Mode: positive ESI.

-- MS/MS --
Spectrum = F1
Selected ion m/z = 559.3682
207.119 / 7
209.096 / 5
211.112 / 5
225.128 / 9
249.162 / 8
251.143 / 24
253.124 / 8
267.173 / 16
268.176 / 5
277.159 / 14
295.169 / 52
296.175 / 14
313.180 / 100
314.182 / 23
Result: Ion formula probably C32H51N2O6+. This ion alone may not settle the call. Confidence 0.56. RT 11.8 min.
Peaks:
  m/z 207.119 C16H15+
  m/z 209.096 C15H13O+
  m/z 211.112 C15H15O+
  m/z 225.128 C16H17O+
  m/z 251.143 C18H19O+
  m/z 253.124 C17H17O2+
  m/z 277.159 C20H21O+
  m/z 313.180 C20H25O3+

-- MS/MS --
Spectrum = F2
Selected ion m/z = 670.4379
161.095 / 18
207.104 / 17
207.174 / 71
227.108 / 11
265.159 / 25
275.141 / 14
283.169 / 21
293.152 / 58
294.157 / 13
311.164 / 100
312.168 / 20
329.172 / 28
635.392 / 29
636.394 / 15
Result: Ranked ion formulas (unconfirmed): C32H64NO13+, score 0.09. RT 12.2 min.

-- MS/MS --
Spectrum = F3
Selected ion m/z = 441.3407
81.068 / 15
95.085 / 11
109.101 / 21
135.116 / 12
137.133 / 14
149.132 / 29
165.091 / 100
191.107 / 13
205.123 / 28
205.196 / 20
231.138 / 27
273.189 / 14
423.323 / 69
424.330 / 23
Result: C29H45O3+; most likely C29H44O3 as [M+H]+. No structure assigned. Likely class: Prenol lipids. Confidence 0.77. RT 12.3 min.
Structure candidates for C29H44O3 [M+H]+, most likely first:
  24% Vatiquinone, CC(C)=CCCC(C)=CCCC(C)=CCCC(C)(O)CCC1=C(C)C(=O)C(C)=C(C)C1=O
  6% 13'-hydroxy-alpha-tocotrienol, CC(=CCCC(C)=CCCC(C)=CCCC1(C)CCc2c(C)c(O)c(C)c(C)c2O1)CO
  70% not listed
Peaks:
  m/z 81.068 C6H9+
  m/z 95.085 C7H11+
  m/z 109.101 C8H13+
  m/z 135.116 C10H15+
  m/z 137.133 C10H17+
  m/z 149.132 C11H17+
  m/z 165.091 C10H13O2+
  m/z 191.107 C12H15O2+
  m/z 205.123 C13H17O2+
  m/z 205.196 C15H25+
  m/z 231.138 C15H19O2+
  m/z 423.323 C29H43O2+ (H2O lost)

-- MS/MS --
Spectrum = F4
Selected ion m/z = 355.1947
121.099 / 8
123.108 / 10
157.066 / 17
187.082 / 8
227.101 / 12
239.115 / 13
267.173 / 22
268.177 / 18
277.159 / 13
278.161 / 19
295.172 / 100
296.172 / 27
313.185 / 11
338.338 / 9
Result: Ion formula probably C22H27O4+. This ion alone may not settle the call. Confidence 0.55. RT 11.8 min.
Peaks:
  m/z 121.099 C9H13+
  m/z 157.066 C11H9O+ (C11H18O3 lost)
  m/z 267.173 C19H23O+ (C3H4O3 lost)
  m/z 277.159 C20H21O+ (C2H6O3 lost)

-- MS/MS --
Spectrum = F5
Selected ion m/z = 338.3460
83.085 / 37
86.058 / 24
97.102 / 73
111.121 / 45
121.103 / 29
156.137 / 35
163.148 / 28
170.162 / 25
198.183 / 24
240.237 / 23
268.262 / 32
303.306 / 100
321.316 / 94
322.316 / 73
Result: Neutral losses: H2O + NH3 to 303.306. Low-mass fragments fit 97.102 C7H13+, 86.058 C4H8NO+, 83.085 C6H11+. RT 12.6 min.

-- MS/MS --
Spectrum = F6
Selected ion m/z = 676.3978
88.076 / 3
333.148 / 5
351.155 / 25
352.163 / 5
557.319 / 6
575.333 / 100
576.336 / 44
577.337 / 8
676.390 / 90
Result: Ranked ion formulas (unconfirmed): C44H54NO5+, score 0.10. RT 12.2 min.

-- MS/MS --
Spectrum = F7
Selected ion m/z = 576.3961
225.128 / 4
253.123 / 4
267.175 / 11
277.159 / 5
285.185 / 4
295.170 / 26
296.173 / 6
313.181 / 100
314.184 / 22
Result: C33H54NO7+; most likely C33H50O7 as [M+NH4]+. No structure assigned. This scan alone may not settle the call. Confidence 0.73. RT 11.8 min.
Peaks:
  m/z 225.128 C16H17O+
  m/z 267.175 C19H23O+
  m/z 277.159 C20H21O+
  m/z 285.185 C19H25O2+
  m/z 313.181 C20H25O3+

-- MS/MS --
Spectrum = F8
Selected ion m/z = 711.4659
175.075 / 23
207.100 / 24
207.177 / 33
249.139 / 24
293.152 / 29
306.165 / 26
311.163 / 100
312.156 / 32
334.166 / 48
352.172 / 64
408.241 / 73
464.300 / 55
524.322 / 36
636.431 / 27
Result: Neutral losses: C2H5NO2 to 636.431. RT 12.2 min.

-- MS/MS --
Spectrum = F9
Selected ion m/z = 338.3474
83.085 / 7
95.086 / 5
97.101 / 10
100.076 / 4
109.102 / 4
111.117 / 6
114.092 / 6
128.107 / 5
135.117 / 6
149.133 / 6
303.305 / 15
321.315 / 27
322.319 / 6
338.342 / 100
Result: Low-mass fragments fit 111.117 C8H15+, 109.102 C8H13+, 97.101 C7H13+, 83.085 C6H11+. RT 12.4 min.

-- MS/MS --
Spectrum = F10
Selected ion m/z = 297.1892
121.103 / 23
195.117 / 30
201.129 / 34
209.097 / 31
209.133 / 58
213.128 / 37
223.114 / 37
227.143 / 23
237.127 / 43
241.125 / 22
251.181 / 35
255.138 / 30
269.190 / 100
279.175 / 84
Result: Neutral losses: C4H8 to 241.125. Low-mass fragments fit 121.103 C9H13+. Ranked ion formulas (unconfirmed): C17H29O2S+, score 0.16. RT 12.1 min.

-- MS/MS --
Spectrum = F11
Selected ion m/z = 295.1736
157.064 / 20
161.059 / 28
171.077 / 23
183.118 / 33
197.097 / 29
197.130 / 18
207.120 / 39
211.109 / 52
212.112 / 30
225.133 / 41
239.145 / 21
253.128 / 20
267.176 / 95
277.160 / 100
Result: Neutral losses: C3H6 to 253.128. RT 11.8 min.

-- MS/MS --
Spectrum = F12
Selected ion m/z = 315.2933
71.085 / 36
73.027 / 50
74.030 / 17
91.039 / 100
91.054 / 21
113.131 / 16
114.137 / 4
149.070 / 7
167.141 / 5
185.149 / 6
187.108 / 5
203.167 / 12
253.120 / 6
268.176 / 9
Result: Low-mass fragments fit 113.131 C8H17+, 73.027 C3H5O2+, 71.085 C5H11+. RT 12.5 min.

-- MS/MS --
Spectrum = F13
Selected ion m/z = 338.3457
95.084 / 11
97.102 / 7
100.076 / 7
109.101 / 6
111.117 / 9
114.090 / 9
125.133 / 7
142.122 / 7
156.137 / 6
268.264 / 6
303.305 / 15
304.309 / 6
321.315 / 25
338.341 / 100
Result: Ion formula probably C22H44NO+. This scan alone may not settle the call. Confidence 0.85. RT 12.6 min.
Peaks:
  m/z 95.084 C7H11+
  m/z 97.102 C7H13+
  m/z 100.076 C5H10NO+
  m/z 109.101 C8H13+
  m/z 111.117 C8H15+
  m/z 114.090 C6H12NO+
  m/z 125.133 C9H17+
  m/z 142.122 C8H16NO+ (C14H28 lost)
  m/z 156.137 C9H18NO+ (C13H26 lost)
  m/z 268.264 C17H34NO+ (C5H10 lost)
  m/z 303.305 C22H39+ (H2O + NH3 lost)
  m/z 321.315 C22H41O+ (NH3 lost)
  m/z 338.341 C22H44NO+ (precursor)

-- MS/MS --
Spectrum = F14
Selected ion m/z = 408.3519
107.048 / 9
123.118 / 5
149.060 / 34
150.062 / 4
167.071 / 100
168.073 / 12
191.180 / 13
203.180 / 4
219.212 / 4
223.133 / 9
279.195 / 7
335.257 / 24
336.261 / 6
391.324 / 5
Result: [M+NH4]+ of C25H42O3; probably Octyl-3,5-di-tert-butyl-4-hydroxyhydrocinnamate, CCCCCCCCOC(=O)CCc1cc(C(C)(C)C)c(O)c(C(C)(C)C)c1 or a near isomer. Confidence 0.84. RT 12.5 min.
Structure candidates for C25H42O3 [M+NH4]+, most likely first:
  13% Octyl-3,5-di-tert-butyl-4-hydroxyhydrocinnamate, CCCCCCCCOC(=O)CCc1cc(C(C)(C)C)c(O)c(C(C)(C)C)c1
  87% not listed
Peaks:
  m/z 107.048 C7H7O+
  m/z 123.118 C9H15+
  m/z 149.060 C9H9O2+
  m/z 167.071 C9H11O3+
  m/z 191.180 C14H23+
  m/z 203.180 C15H23+
  m/z 223.133 C13H19O3+ (C12H27N lost)
  m/z 279.195 C17H27O3+ (C8H19N lost)
  m/z 335.257 C21H35O3+ (C4H11N lost)
  m/z 391.324 C25H43O3+ (NH3 lost)

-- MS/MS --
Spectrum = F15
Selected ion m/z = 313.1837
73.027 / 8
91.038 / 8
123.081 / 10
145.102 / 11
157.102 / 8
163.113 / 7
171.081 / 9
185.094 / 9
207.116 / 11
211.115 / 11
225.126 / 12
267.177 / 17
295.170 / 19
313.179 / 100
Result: Ion formula probably C20H25O3+. This scan alone may not settle the call. Confidence 0.87. RT 12.5 min.
Peaks:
  m/z 73.027 C3H5O2+
  m/z 91.038 C3H7O3+
  m/z 123.081 C8H11O+ (C12H14O2 lost)
  m/z 145.102 C11H13+ (C9H12O3 lost)
  m/z 157.102 C12H13+ (C8H12O3 lost)
  m/z 163.113 C11H15O+ (C9H10O2 lost)
  m/z 171.081 C12H11O+ (C8H14O2 lost)
  m/z 185.094 C13H13O+ (C7H12O2 lost)
  m/z 207.116 C16H15+ (C4H10O3 lost)
  m/z 225.126 C16H17O+ (C4H8O2 lost)
  m/z 313.179 C20H25O3+ (precursor)

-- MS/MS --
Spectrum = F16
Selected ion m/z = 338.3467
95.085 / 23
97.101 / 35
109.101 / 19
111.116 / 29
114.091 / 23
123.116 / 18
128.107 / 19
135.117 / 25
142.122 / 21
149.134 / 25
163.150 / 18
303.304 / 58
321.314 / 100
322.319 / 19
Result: Low-mass fragments fit 135.117 C10H15+, 111.116 C8H15+, 97.101 C7H13+. RT 12.5 min.

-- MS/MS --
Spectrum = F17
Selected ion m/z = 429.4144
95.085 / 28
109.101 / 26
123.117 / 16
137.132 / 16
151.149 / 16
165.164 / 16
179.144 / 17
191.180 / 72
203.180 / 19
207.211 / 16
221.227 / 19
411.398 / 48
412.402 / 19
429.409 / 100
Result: C30H53O+; most likely C30H52O as [M+H]+. No structure assigned. This scan alone may not settle the call. Confidence 0.83. RT 11.7 min.
Peaks:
  m/z 95.085 C7H11+
  m/z 109.101 C8H13+
  m/z 123.117 C9H15+
  m/z 137.132 C10H17+
  m/z 151.149 C11H19+
  m/z 165.164 C12H21+
  m/z 179.144 C12H19O+
  m/z 191.180 C14H23+
  m/z 203.180 C15H23+
  m/z 207.211 C15H27+
  m/z 221.227 C16H29+
  m/z 411.398 C30H51+ (H2O lost)
  m/z 429.409 C30H53O+ (precursor)

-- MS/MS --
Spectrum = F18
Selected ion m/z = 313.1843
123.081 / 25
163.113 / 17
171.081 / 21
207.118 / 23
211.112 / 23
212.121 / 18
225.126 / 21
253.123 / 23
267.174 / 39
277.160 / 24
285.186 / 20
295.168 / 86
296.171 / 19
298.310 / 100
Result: Ion formula probably C20H25O3+. Confidence 0.75. RT 11.8 min.
Peaks:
  m/z 123.081 C8H11O+ (C12H14O2 lost)
  m/z 163.113 C11H15O+ (C9H10O2 lost)
  m/z 171.081 C12H11O+ (C8H14O2 lost)
  m/z 207.118 C16H15+ (C4H10O3 lost)
  m/z 211.112 C15H15O+ (C5H10O2 lost)
  m/z 225.126 C16H17O+ (C4H8O2 lost)
  m/z 253.123 C17H17O2+ (C3H8O lost)
  m/z 267.174 C19H23O+ (CH2O2 lost)
  m/z 277.160 C20H21O+ (2 H2O lost)
  m/z 285.186 C19H25O2+ (CO lost)

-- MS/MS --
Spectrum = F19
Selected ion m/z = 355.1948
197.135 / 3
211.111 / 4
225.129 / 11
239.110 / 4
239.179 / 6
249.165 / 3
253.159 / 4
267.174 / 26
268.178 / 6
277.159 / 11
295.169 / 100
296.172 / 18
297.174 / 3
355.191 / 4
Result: C22H27O4+; most likely C22H26O4 as [M+H]+. No structure assigned. Confidence 0.71. RT 12.1 min.
Peaks:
  m/z 211.111 C15H15O+ (C7H12O3 lost)
  m/z 225.129 C16H17O+ (C6H10O3 lost)
  m/z 239.179 C18H23+ (C4H4O4 lost)
  m/z 253.159 C18H21O+ (C4H6O3 lost)
  m/z 267.174 C19H23O+ (C3H4O3 lost)
  m/z 277.159 C20H21O+ (C2H6O3 lost)
  m/z 355.191 C22H27O4+ (precursor)

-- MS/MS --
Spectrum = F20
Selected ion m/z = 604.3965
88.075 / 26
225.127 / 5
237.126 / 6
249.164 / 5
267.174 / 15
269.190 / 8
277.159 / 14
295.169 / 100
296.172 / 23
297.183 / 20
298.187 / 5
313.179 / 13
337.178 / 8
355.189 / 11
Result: Low-mass fragments fit 88.075 C4H10NO+. Ranked ion formulas (unconfirmed): C31H59NO8P+, score 0.18. RT 12.2 min.

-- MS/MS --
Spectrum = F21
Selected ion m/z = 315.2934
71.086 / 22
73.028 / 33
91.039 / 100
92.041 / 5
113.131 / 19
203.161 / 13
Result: Low-mass fragments fit 113.131 C8H17+, 73.028 C3H5O2+, 71.086 C5H11+. RT 12.5 min.

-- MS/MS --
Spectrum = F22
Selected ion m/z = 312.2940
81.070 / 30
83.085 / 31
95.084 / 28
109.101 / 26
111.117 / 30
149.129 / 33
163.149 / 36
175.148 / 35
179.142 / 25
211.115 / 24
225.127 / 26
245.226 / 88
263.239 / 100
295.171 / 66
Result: Low-mass fragments fit 111.117 C8H15+, 83.085 C6H11+. RT 12.0 min.

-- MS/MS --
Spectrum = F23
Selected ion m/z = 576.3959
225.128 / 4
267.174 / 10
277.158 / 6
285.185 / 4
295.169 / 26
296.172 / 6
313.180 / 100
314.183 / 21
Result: C33H54NO7+; most likely C33H50O7 as [M+NH4]+. No structure assigned. This scan alone may not settle the call. Confidence 0.90. RT 11.8 min.
Peaks:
  m/z 225.128 C16H17O+
  m/z 267.174 C19H23O+
  m/z 277.158 C20H21O+
  m/z 285.185 C19H25O2+
  m/z 313.180 C20H25O3+

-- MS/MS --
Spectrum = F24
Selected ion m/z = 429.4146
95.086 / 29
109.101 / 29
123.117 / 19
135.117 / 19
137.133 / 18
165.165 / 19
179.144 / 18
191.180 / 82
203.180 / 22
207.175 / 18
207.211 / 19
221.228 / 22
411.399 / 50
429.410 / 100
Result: Low-mass fragments fit 165.165 C12H21+, 135.117 C10H15+. RT 11.6 min.

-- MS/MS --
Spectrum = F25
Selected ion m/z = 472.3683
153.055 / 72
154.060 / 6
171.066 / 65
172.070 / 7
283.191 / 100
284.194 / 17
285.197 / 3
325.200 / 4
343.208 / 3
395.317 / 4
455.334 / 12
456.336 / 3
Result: Ion formula probably C26H50NO6+. This scan alone may not settle the call. Confidence 0.72. RT 12.5 min.
Peaks:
  m/z 153.055 C8H9O3+
  m/z 171.066 C8H11O4+
  m/z 283.191 C16H27O4+ (C10H23NO2 lost)
  m/z 395.317 C24H43O4+ (C2H7NO2 lost)
  m/z 455.334 C26H47O6+ (NH3 lost)

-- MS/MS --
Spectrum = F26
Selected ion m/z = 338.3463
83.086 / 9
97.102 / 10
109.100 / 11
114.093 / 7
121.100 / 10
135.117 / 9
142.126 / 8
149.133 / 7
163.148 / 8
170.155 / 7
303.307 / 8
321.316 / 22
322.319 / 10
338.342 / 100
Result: Neutral losses: H2O + NH3 to 303.307. Low-mass fragments fit 135.117 C10H15+, 97.102 C7H13+, 83.086 C6H11+. RT 12.6 min.

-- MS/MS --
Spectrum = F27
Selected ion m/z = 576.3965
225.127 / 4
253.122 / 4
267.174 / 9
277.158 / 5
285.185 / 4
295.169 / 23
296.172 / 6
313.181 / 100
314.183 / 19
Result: C33H54NO7+; most likely C33H50O7 as [M+NH4]+. No structure assigned. This scan alone may not settle the call. Confidence 0.87. RT 11.8 min.
Peaks:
  m/z 225.127 C16H17O+
  m/z 267.174 C19H23O+
  m/z 277.158 C20H21O+
  m/z 313.181 C20H25O3+

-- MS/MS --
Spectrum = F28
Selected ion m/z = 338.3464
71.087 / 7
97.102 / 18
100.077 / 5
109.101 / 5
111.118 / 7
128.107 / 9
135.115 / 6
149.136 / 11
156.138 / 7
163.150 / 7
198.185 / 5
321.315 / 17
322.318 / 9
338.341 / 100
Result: Low-mass fragments fit 111.118 C8H15+, 97.102 C7H13+, 71.087 C5H11+. RT 12.6 min.

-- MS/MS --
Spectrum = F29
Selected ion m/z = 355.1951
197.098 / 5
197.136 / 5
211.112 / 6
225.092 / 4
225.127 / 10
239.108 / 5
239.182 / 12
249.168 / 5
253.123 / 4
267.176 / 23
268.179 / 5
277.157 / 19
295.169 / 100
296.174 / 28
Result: C22H27O4+; most likely C22H26O4 as [M+H]+. No structure assigned. Confidence 0.71. RT 12.0 min.
Peaks:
  m/z 197.098 C14H13O+ (C8H14O3 lost)
  m/z 211.112 C15H15O+ (C7H12O3 lost)
  m/z 225.092 C15H13O2+ (C7H14O2 lost)
  m/z 225.127 C16H17O+ (C6H10O3 lost)
  m/z 239.108 C16H15O2+ (C6H12O2 lost)
  m/z 239.182 C18H23+ (C4H4O4 lost)
  m/z 253.123 C17H17O2+ (C5H10O2 lost)
  m/z 267.176 C19H23O+ (C3H4O3 lost)
  m/z 277.157 C20H21O+ (C2H6O3 lost)

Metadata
Source given for the study: eudicotyledons
Acquired on: Maxis II q-TOF
Preparation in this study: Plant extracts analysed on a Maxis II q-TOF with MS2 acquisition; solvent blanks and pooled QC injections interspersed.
Material: stem
Title: Various plant parts
